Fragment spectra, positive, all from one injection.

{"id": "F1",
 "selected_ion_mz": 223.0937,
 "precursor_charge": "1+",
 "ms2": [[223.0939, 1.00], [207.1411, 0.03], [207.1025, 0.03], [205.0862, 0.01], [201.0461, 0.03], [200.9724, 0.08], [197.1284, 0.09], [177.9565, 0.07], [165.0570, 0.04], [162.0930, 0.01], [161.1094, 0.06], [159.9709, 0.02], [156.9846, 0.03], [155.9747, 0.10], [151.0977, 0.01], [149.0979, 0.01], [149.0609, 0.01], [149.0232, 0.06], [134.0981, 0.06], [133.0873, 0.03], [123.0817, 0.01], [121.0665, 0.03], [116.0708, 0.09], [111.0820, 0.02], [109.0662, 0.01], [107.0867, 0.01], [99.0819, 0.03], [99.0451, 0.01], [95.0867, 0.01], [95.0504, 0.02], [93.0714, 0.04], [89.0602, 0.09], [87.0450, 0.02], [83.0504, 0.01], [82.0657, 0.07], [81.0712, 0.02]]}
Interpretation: Tentative composition C10H16NaO4+. This scan alone may not settle the call. tR 1.6 min.

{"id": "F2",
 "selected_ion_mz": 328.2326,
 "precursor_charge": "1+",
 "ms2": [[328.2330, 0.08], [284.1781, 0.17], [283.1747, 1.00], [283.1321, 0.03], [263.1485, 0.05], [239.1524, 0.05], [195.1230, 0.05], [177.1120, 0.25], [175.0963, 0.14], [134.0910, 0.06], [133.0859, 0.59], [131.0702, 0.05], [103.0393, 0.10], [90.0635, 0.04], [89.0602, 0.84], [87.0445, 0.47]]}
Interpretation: Likely formula C14H30O7 ([M+NH4]+, ion C14H34NO7+). Likely class: Organooxygen compounds. Confidence 0.77. tR 1.7 min.
Possible structures for C14H30O7 [M+NH4]+ (probability): 30% CCOCCOCCOCCOCCOCCOCCO; 3% 2-[2-[2-[2-(2,2-diethoxyethoxy)ethoxy]ethoxy]ethoxy]ethanol, CCOC(COCCOCCOCCOCCO)OCC; 67% other
Annotated peaks: 328.2330 = precursor; 283.1747 = C12H27O7+ (C2H7N lost); 195.1230 = C8H19O5+; 175.0963 = C8H15O4+; 131.0702 = C6H11O3+; 103.0393 = C4H7O3+; 89.0602 = C4H9O2+; 87.0445 = C4H7O2+

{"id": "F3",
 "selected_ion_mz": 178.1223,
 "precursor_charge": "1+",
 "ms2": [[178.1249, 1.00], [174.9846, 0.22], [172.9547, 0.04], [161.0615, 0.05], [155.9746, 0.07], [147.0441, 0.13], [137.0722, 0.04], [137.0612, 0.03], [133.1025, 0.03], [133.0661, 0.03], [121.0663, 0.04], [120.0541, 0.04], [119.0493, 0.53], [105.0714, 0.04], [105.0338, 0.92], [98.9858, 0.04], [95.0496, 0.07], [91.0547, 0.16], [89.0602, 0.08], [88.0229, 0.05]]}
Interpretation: Candidate ion formulas, none certain: C11H16NO+, score 0.43. Neutral losses: C3H9N to 119.0493. Small ions: 95.0496 C6H7O+, 91.0547 C7H7+. tR 1.5 min.

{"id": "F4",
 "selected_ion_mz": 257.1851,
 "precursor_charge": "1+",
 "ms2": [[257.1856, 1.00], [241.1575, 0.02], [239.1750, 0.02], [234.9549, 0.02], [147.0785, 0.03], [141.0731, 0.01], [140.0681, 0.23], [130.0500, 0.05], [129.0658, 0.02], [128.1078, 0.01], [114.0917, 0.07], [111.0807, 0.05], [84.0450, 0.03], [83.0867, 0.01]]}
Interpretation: Neutral losses: H2O to 239.1750. Small ions: 130.0500 C5H8NO3+, 129.0658 C5H9N2O2+, 114.0917 C6H12NO+, 111.0807 C7H11O+, 84.0450 C4H6NO+. tR 1.5 min.

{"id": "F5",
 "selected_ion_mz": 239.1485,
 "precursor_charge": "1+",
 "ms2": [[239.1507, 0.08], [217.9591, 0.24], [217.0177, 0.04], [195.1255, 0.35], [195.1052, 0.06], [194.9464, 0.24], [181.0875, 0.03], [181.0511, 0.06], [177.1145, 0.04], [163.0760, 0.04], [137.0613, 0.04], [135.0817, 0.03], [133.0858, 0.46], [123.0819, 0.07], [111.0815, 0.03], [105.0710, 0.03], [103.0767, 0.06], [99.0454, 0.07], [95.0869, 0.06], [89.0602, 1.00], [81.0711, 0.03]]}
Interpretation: [M+H]+ of C10H22O6; a weak lead is pentaethylene glycol, OCCOCCOCCOCCOCCO or something close to it. This scan alone may not settle the call. Confidence 0.54. tR 1.5 min.
Possible structures for C10H22O6 [M+H]+ (probability): 38% pentaethylene glycol, OCCOCCOCCOCCOCCO; 62% other
Annotated peaks: 239.1507 = precursor; 89.0602 = C4H9O2+

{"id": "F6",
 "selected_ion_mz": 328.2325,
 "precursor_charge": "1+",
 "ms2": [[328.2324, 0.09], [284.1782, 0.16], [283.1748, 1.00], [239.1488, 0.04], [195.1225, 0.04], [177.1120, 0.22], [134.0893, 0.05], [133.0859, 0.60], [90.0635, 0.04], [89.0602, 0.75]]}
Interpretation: Tentatively CCOCCOCCOCCOCCOCCOCCO (C14H30O7, [M+NH4]+). Likely class: Organooxygen compounds. Confidence 0.62. tR 1.6 min.
Possible structures for C14H30O7 [M+NH4]+ (probability): 62% CCOCCOCCOCCOCCOCCOCCO; 38% other
Annotated peaks: 328.2324 = precursor; 283.1748 = C12H27O7+ (C2H7N lost); 195.1225 = C8H19O5+; 89.0602 = C4H9O2+

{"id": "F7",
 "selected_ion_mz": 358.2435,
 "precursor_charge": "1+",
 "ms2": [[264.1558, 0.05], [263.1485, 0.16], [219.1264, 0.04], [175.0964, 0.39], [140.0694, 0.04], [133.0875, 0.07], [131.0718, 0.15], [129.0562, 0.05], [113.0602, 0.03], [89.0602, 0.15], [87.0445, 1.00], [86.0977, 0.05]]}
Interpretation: Likely formula C15H32O8 ([M+NH4]+, ion C15H36NO8+). This scan alone may not settle the call. Confidence 0.75. tR 1.7 min.
Annotated peaks: 263.1485 = C12H23O6+ (C3H13NO2 lost); 175.0964 = C8H15O4+; 89.0602 = C4H9O2+; 87.0445 = C4H7O2+

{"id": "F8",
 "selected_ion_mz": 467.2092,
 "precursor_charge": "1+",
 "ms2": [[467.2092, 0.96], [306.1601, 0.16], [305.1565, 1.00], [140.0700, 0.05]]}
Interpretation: Likely formula C18H36O12 ([M+Na]+, ion C18H36NaO12+). Confidence 0.77. tR 1.5 min.
Possible structures for C18H36O12 [M+Na]+ (probability): 16% OCCOCCOCCOCCOCCOCCOC1OC(CO)C(O)C(O)C1O (in silico); 84% other
Annotated peaks: 467.2092 = precursor; 305.1565 = C12H26NaO7+

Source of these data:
Listed for the study as a whole: Homo sapiens, environmental samples
Acquired on: Orbitrap (Q-Exactive)
Preparation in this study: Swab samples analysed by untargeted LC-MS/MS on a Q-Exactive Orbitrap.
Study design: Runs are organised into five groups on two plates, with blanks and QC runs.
This injection: material: swab
